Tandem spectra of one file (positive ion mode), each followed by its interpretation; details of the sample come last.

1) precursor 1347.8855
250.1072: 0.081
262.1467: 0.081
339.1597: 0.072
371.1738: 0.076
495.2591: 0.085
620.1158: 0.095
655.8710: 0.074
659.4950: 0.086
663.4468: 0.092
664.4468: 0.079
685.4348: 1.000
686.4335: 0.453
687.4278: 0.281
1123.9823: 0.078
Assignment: Tentative composition C84H126NaO8P2+. Another ion of the same compound would help confirm this. Some main peaks are unassigned, so the spectrum may be mixed. tR 6.3 min.

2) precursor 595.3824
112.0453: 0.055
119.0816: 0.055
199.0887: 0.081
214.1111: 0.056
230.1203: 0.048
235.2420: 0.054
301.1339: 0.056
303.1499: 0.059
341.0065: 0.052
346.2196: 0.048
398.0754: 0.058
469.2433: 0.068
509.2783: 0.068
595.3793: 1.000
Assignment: Tentative composition C33H55O9+. This scan alone may not settle the call. tR 6.2 min.

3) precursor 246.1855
51.9636: 0.037
140.8872: 0.037
143.8724: 0.036
203.1313: 0.062
204.1388: 0.051 "C13H18NO+ (C3H6 lost)"
214.1204: 0.082
215.1308: 0.146
216.1365: 0.308 "C14H18NO+ (C2H6 lost)"
217.1439: 0.087
221.1020: 0.044
230.1543: 1.000 "C15H20NO+ (CH4 lost)"
231.1602: 0.448
232.1692: 0.043 "C15H22NO+ (CH2 lost)"
246.1846: 0.979 "precursor"
Assignment: C16H24NO+; most likely C16H23NO as [M+H]+. No structure assigned. Estimated probability 0.90. tR 6.4 min.
Candidates for C16H23NO [M+H]+, with the chance of each: 5,7-ditert-butyl-2-methyl-1,3-benzoxazole, Cc1nc2cc(C(C)(C)C)cc(C(C)(C)C)c2o1, p=0.33; 6,8-ditert-butyl-2H-pyrano[2,3-c]pyridine, CC(C)(C)c1cc2c(c(C(C)(C)C)n1)OCC=C2, p=0.04; something else, p=0.63

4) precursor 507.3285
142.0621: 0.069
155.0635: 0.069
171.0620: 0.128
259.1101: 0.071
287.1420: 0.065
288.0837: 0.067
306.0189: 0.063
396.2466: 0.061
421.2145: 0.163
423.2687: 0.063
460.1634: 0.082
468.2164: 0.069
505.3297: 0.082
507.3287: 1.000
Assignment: Tentative composition C29H47O7+. This scan alone may not settle the call. tR 6.2 min.

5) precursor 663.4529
251.0524: 0.063
327.0760: 0.275
383.1389: 0.382 "C22H24O4P+"
384.1424: 0.088
439.2012: 0.606 "C26H32O4P+"
440.2070: 0.206
495.2660: 1.000 "C30H40O4P+"
496.2670: 0.277
551.3234: 0.414 "C34H48O4P+"
552.3346: 0.251
553.3364: 0.071
607.3886: 0.207 "C38H56O4P+ (C4H8 lost)"
608.3932: 0.129
663.4539: 0.093 "precursor"
Assignment: [M+H]+ of C42H63O4P; a weak lead is Tris(2,4-di-tert-butylphenyl)phosphate, CC(C)(C)c1ccc(OP(=O)(Oc2ccc(C(C)(C)C)cc2C(C)(C)C)Oc2ccc(C(C)(C)C)cc2C(C)(C)C)c(C(C)(C)C)c1 or something close to it. Estimated probability 0.70. tR 6.5 min.
Candidates for C42H63O4P [M+H]+, with the chance of each: Tris(2,4-di-tert-butylphenyl)phosphate, CC(C)(C)c1ccc(OP(=O)(Oc2ccc(C(C)(C)C)cc2C(C)(C)C)Oc2ccc(C(C)(C)C)cc2C(C)(C)C)c(C(C)(C)C)c1, p=0.35; tris(2,5-ditert-butylphenyl) phosphate, CC(C)(C)c1ccc(C(C)(C)C)c(OP(=O)(Oc2cc(C(C)(C)C)ccc2C(C)(C)C)Oc2cc(C(C)(C)C)ccc2C(C)(C)C)c1, p=0.04; tris(2,3-ditert-butylphenyl) phosphate, CC(C)(C)c1cccc(OP(=O)(Oc2cccc(C(C)(C)C)c2C(C)(C)C)Oc2cccc(C(C)(C)C)c2C(C)(C)C)c1C(C)(C)C, p=0.04; something else, p=0.57

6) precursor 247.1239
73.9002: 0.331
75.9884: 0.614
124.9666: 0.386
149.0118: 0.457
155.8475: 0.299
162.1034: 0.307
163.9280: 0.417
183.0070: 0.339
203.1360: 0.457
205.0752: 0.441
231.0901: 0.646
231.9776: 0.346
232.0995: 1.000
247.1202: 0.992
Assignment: Composition C17H15N2+; not identified further. This scan alone may not settle the call. Some main peaks are unassigned, so the spectrum may be mixed. tR 6.0 min.

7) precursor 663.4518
200.1205: 0.078
327.0773: 0.205
380.8699: 0.090
383.1386: 0.511 "C22H24O4P+"
384.1453: 0.169
439.2032: 0.613 "C26H32O4P+"
439.7935: 0.081
440.2027: 0.253
495.2649: 1.000 "C30H40O4P+"
496.2670: 0.354
551.3267: 0.542 "C34H48O4P+"
552.3326: 0.225
607.3916: 0.262 "C38H56O4P+ (C4H8 lost)"
608.3862: 0.162
Assignment: [M+H]+ of C42H63O4P, probably Tris(2,4-di-tert-butylphenyl)phosphate, CC(C)(C)c1ccc(OP(=O)(Oc2ccc(C(C)(C)C)cc2C(C)(C)C)Oc2ccc(C(C)(C)C)cc2C(C)(C)C)c(C(C)(C)C)c1. Likely class: Organic phosphoric acids and derivatives. Estimated probability 0.80. tR 6.2 min.
Candidates for C42H63O4P [M+H]+, with the chance of each: Tris(2,4-di-tert-butylphenyl)phosphate, CC(C)(C)c1ccc(OP(=O)(Oc2ccc(C(C)(C)C)cc2C(C)(C)C)Oc2ccc(C(C)(C)C)cc2C(C)(C)C)c(C(C)(C)C)c1, p=0.80; something else, p=0.20

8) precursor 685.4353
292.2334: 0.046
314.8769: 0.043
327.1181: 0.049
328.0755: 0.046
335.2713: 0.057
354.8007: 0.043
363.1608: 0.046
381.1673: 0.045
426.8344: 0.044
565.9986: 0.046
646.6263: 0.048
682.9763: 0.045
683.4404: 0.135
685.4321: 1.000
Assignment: Tentative composition C42H63NaO4P+. Another ion of the same compound would help confirm this. tR 6.2 min.

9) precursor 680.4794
147.1131: 0.266
251.1404: 0.272
275.9511: 0.289
315.2618: 0.295
327.0827: 0.497
333.1862: 0.318
383.1361: 0.266 "C22H24O4P+"
439.2065: 0.676 "C26H32O4P+"
495.2606: 1.000 "C30H40O4P+"
551.3244: 0.376 "C34H48O4P+"
552.3287: 0.515
607.3856: 0.838 "C38H56O4P+ (C4H11N lost)"
608.3854: 0.353 "C37H55NO4P+ (C5H12 lost)"
609.3766: 0.301
Assignment: Tentative composition C42H67NO4P+. Estimated probability 0.58. tR 6.4 min.

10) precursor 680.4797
187.0381: 0.159
251.0458: 0.220
276.9178: 0.172
327.0806: 0.207
383.1365: 0.175 "C22H24O4P+"
384.1486: 0.252
385.1450: 0.166
439.2036: 0.430 "C26H32O4P+"
440.2074: 0.220
495.2608: 0.436 "C30H40O4P+"
496.2537: 0.159
514.0950: 0.178
551.3288: 1.000 "C34H48O4P+"
607.3911: 0.363 "C38H56O4P+ (C4H11N lost)"
Assignment: Tentatively Tris(2,4-di-tert-butylphenyl)phosphate, CC(C)(C)c1ccc(OP(=O)(Oc2ccc(C(C)(C)C)cc2C(C)(C)C)Oc2ccc(C(C)(C)C)cc2C(C)(C)C)c(C(C)(C)C)c1 (C42H63O4P, [M+NH4]+). Estimated probability 0.60. tR 6.4 min.
Candidates for C42H63O4P [M+NH4]+, with the chance of each: Tris(2,4-di-tert-butylphenyl)phosphate, CC(C)(C)c1ccc(OP(=O)(Oc2ccc(C(C)(C)C)cc2C(C)(C)C)Oc2ccc(C(C)(C)C)cc2C(C)(C)C)c(C(C)(C)C)c1, p=0.60; something else, p=0.40

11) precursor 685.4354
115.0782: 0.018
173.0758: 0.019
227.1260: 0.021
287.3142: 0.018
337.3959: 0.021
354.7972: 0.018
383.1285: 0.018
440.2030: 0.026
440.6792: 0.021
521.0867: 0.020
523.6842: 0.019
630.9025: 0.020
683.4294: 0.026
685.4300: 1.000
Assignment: Composition C42H63NaO4P+; not identified further. Another ion of the same compound would help confirm this. tR 6.3 min.

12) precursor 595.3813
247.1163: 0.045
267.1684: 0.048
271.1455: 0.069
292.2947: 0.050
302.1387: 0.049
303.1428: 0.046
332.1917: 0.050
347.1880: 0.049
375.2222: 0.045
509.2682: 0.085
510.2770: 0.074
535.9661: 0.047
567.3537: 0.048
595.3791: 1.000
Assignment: Tentative composition C33H55O9+. This scan alone may not settle the call. tR 6.2 min.

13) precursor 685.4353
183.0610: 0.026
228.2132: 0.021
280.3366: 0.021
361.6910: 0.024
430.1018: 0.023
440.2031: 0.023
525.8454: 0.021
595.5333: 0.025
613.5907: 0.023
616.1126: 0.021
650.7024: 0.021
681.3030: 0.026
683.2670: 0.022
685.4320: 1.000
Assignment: Composition C42H63NaO4P+; not identified further. Another ion of the same compound would help confirm this. tR 6.4 min.

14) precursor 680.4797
221.0392: 0.266
305.1595: 0.312
307.1110: 0.445
327.0747: 0.405 "C18H16O4P+"
383.1417: 0.439 "C22H24O4P+"
383.2218: 0.330
439.2026: 0.902 "C26H32O4P+"
440.2011: 0.428 "C25H31NO4P+"
479.7510: 0.277
495.2628: 0.630 "C30H40O4P+"
496.2635: 0.416 "C29H39NO4P+"
551.3285: 1.000 "C34H48O4P+"
607.3825: 0.717 "C38H56O4P+ (C4H11N lost)"
663.4522: 0.376 "C42H64O4P+ (NH3 lost)"
Assignment: Tentative composition C42H67NO4P+. Estimated probability 0.58. tR 6.2 min.

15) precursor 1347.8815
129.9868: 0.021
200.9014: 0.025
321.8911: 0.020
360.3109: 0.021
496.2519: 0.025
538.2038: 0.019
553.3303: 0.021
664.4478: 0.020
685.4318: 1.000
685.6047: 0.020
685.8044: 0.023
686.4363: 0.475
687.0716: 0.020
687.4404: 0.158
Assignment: Composition C84H126NaO8P2+; not identified further. Another ion of the same compound would help confirm this. Some main peaks are unassigned, so the spectrum may be mixed. tR 6.6 min.

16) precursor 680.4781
251.0495: 0.336
327.0667: 0.255
383.1498: 0.294
439.2011: 0.476 "C26H32O4P+"
440.2059: 0.399
495.2605: 1.000 "C30H40O4P+"
496.2691: 0.371
551.3211: 0.626 "C34H48O4P+"
551.3834: 0.192
552.3226: 0.325 "C33H47NO4P+"
607.3896: 0.503 "C38H56O4P+ (C4H11N lost)"
608.3991: 0.196
663.4371: 0.217
680.4716: 0.238 "precursor"
Assignment: Tentative composition C42H67NO4P+. Another ion of the same compound would help confirm this. Estimated probability 0.61. tR 6.5 min.

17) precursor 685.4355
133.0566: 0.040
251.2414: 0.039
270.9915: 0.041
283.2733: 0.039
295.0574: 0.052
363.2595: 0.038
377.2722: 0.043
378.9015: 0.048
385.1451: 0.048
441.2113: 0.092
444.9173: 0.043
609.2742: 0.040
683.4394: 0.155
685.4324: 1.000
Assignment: Composition C42H63NaO4P+; not identified further. Another ion of the same compound would help confirm this. tR 6.2 min.

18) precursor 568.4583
64.9739: 0.126
102.0924: 0.219 "C5H12NO+"
103.0946: 0.176
123.1154: 0.310 "C9H15+"
124.1208: 0.182
127.1478: 0.103 "C9H19+"
128.1104: 0.101
311.2946: 1.000 "C20H39O2+"
312.3047: 0.249
352.3312: 0.142
368.3503: 0.763 "C23H46NO2+"
369.3606: 0.182
394.3709: 0.200 "C25H48NO2+"
505.7184: 0.109
Assignment: C33H62NO6+; most likely C33H61NO6 as [M+H]+. No structure assigned. This scan alone may not settle the call. Estimated probability 0.82. tR 6.5 min.
Candidates for C33H61NO6 [M+H]+, with the chance of each: CCCCCCCCCCCCCCCCCC(=O)OCCN1C(C)(C)CC(OC(=O)CCC(=O)O)CC1(C)C (in silico), p=0.18; something else, p=0.82

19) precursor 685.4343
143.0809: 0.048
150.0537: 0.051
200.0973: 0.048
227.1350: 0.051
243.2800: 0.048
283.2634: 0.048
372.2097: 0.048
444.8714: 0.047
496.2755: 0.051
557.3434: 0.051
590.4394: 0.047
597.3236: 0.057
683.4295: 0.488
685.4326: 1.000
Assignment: Tentative composition C42H63NaO4P+. Another ion of the same compound would help confirm this. tR 6.2 min.

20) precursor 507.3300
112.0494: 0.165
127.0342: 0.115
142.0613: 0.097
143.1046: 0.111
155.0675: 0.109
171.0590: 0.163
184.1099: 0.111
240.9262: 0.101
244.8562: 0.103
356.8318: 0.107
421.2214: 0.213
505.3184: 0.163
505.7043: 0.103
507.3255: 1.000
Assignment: Tentative composition C29H47O7+. This scan alone may not settle the call. tR 6.2 min.

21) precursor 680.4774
307.1116: 0.182
347.0051: 0.200
383.1296: 0.583
439.2040: 0.804 "C26H32O4P+"
440.2057: 0.316
495.2648: 1.000 "C30H40O4P+"
505.7270: 0.193
551.3295: 0.674 "C34H48O4P+"
552.3281: 0.386 "C33H47NO4P+"
607.3881: 0.435 "C38H56O4P+ (C4H11N lost)"
607.6102: 0.203
663.4453: 0.260 "C42H64O4P+ (NH3 lost)"
664.4595: 0.193
680.4777: 0.260 "precursor"
Assignment: Tentative composition C42H67NO4P+. Another ion of the same compound would help confirm this. Estimated probability 0.71. tR 6.4 min.

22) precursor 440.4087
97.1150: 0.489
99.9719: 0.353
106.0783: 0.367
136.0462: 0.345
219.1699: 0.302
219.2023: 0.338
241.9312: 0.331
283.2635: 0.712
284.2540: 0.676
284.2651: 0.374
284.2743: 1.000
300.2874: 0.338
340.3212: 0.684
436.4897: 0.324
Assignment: Composition C27H54NO3+; not identified further. This scan alone may not settle the call. Some main peaks are unassigned, so the spectrum may be mixed. tR 6.0 min.

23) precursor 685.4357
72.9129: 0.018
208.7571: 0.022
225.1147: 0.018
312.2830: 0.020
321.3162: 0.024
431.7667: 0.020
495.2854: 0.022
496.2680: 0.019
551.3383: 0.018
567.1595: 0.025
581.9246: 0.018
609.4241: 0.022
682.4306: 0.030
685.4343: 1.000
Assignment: Composition C42H63NaO4P+; not identified further. Another ion of the same compound would help confirm this. tR 6.4 min.

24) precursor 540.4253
102.0924: 0.337 "C5H12NO+"
123.1156: 0.182 "C9H15+"
124.1238: 0.144
128.1095: 0.090
175.9891: 0.092
283.2625: 1.000 "C18H35O2+"
283.9672: 0.103
284.2621: 0.407
340.3198: 0.981 "C21H42NO2+"
341.3249: 0.454
342.3217: 0.164
366.3303: 0.092
453.9554: 0.090
537.3495: 0.112
Assignment: C31H58NO6+; most likely C31H57NO6 as [M+H]+. No structure assigned. Likely class: Fatty Acyls. Estimated probability 0.76. tR 6.1 min.
Candidates for C31H57NO6 [M+H]+, with the chance of each: CCCCCCCCCCCCCCCC(=O)OCCN1C(C)(C)CC(OC(=O)CCC(=O)O)CC1(C)C (in silico), p=0.23; something else, p=0.77

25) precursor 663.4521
309.2002: 0.113
327.0799: 0.291
383.1413: 0.392 "C22H24O4P+"
384.1443: 0.158
439.2019: 0.797 "C26H32O4P+"
440.2015: 0.308
495.2640: 1.000 "C30H40O4P+"
496.2658: 0.417
497.2541: 0.100
551.3297: 0.548 "C34H48O4P+"
552.3271: 0.234
553.3303: 0.097
607.3985: 0.195
608.3914: 0.109
Assignment: [M+H]+ of C42H63O4P, probably Tris(2,4-di-tert-butylphenyl)phosphate, CC(C)(C)c1ccc(OP(=O)(Oc2ccc(C(C)(C)C)cc2C(C)(C)C)Oc2ccc(C(C)(C)C)cc2C(C)(C)C)c(C(C)(C)C)c1. Likely class: Organic phosphoric acids and derivatives. Estimated probability 0.80. tR 6.4 min.
Candidates for C42H63O4P [M+H]+, with the chance of each: Tris(2,4-di-tert-butylphenyl)phosphate, CC(C)(C)c1ccc(OP(=O)(Oc2ccc(C(C)(C)C)cc2C(C)(C)C)Oc2ccc(C(C)(C)C)cc2C(C)(C)C)c(C(C)(C)C)c1, p=0.80; something else, p=0.20

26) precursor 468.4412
123.1206: 0.156
273.9352: 0.123
286.9971: 0.142
311.2939: 0.886 "C20H39O2+"
312.2985: 0.284
328.3192: 0.244 "C20H42NO2+"
367.1545: 0.126
368.3527: 1.000 "C23H46NO2+"
369.3496: 0.237 "C27H45+ (C2H13NO3 lost)"
370.3611: 0.194
402.1002: 0.135
410.3033: 0.137
466.7921: 0.123
468.4400: 0.336 "precursor"
Assignment: Tentative composition C29H58NO3+. Estimated probability 0.61. tR 6.4 min.

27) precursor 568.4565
88.9187: 0.040
102.0913: 0.122 "C5H12NO+"
123.1180: 0.219 "C9H15+"
215.1325: 0.044
266.0929: 0.038
279.7338: 0.039
311.2928: 0.620 "C20H39O2+"
312.2982: 0.101
328.3199: 0.042 "C20H42NO2+"
368.3533: 1.000 "C23H46NO2+"
369.3524: 0.165
370.3557: 0.072
394.3653: 0.056 "C25H48NO2+"
568.4494: 0.115 "precursor"
Assignment: C33H62NO6+; most likely C33H61NO6 as [M+H]+. No structure assigned. Estimated probability 0.85. tR 6.5 min.
Candidates for C33H61NO6 [M+H]+, with the chance of each: CCCCCCCCCCCCCCCCCC(=O)OCCN1C(C)(C)CC(OC(=O)CCC(=O)O)CC1(C)C (in silico), p=0.22; something else, p=0.78

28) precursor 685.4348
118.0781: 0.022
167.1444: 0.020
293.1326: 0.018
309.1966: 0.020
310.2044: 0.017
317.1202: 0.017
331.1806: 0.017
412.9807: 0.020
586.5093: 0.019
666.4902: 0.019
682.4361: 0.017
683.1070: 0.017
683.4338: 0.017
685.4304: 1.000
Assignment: Composition C42H63NaO4P+; not identified further. Another ion of the same compound would help confirm this. tR 6.5 min.

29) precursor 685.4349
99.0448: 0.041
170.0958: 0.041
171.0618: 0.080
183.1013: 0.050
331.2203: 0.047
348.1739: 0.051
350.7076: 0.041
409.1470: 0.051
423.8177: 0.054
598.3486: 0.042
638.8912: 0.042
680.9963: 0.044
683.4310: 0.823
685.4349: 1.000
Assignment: Tentative composition C42H63NaO4P+. Another ion of the same compound would help confirm this. tR 6.1 min.

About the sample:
MS platform: maXis
Preparation in this study: Stock compounds (10 mM DMSO) pooled per row into methanol, diluted to 10 µM; Kinetex C18 column, 7 min water-acetonitrile gradient with 0.1% formic acid; Bruker maXis qTOF, positive ESI, data-dependent MS/MS.
Dose: 10 µM
Run type: standard
Extract: methanol
Title: NIH Pharmacologically Active Library
